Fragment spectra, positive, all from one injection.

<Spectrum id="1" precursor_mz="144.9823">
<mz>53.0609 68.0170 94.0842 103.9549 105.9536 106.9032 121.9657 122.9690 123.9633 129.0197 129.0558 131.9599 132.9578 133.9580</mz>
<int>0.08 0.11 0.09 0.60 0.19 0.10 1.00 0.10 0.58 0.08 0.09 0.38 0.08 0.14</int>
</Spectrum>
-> Reads as inorganic or metal-containing ion. tR 687 s.

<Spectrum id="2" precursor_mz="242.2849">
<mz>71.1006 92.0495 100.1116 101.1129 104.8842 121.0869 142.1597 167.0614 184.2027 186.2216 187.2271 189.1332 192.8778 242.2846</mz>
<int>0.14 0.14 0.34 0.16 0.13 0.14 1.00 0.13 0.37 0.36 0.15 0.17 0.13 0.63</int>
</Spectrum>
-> The ion is C16H36N+. tR 695 s.

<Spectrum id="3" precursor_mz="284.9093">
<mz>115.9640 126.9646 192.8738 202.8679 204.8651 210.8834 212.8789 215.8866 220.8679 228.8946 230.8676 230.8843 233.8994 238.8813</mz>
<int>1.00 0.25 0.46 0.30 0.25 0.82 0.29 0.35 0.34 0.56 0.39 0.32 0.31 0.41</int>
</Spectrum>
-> Reads as inorganic or metal-containing ion. tR 739 s.

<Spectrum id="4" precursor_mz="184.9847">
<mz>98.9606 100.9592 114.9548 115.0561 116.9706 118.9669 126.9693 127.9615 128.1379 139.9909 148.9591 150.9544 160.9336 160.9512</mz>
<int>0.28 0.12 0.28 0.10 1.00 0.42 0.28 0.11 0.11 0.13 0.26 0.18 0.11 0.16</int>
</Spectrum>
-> Reads as inorganic or metal-containing ion. tR 749 s.

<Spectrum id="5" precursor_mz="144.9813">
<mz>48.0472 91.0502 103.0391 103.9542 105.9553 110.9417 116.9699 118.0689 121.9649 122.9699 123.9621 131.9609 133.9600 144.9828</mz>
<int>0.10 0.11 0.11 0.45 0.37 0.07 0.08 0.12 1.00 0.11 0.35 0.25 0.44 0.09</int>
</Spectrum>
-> Reads as inorganic or metal-containing ion. tR 751 s.

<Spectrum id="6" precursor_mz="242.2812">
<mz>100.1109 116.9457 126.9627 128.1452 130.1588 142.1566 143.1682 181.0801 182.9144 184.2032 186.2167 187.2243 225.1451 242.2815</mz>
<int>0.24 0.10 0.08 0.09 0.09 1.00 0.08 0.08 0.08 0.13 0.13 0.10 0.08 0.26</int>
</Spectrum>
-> No formula scored well. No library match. tR 758 s.

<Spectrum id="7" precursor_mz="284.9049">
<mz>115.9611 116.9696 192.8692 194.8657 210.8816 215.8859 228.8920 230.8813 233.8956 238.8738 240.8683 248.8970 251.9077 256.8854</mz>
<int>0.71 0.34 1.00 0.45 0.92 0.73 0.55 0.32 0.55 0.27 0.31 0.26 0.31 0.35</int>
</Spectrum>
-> Reads as inorganic or metal-containing ion. tR 772 s.

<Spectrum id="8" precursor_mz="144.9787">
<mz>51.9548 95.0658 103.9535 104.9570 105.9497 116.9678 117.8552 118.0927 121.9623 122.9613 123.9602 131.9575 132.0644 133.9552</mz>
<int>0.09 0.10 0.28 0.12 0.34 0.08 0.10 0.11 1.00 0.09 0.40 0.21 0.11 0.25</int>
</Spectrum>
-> Reads as inorganic or metal-containing ion. tR 783 s.

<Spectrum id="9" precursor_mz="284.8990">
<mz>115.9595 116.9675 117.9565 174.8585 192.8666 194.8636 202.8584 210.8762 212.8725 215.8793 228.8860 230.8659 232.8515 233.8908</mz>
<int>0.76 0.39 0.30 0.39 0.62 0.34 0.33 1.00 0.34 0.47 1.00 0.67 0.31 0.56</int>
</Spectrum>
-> Reads as inorganic or metal-containing ion. tR 802 s.

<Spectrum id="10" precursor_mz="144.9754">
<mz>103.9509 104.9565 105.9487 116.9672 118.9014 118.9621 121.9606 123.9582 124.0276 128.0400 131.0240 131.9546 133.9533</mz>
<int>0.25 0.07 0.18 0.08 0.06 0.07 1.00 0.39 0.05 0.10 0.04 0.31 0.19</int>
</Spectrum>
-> Reads as inorganic or metal-containing ion. tR 815 s.

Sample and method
Acquired on: maXis
This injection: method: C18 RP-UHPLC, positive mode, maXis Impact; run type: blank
Project: Breast Milk metabolomics - Solvent Screen
MassIVE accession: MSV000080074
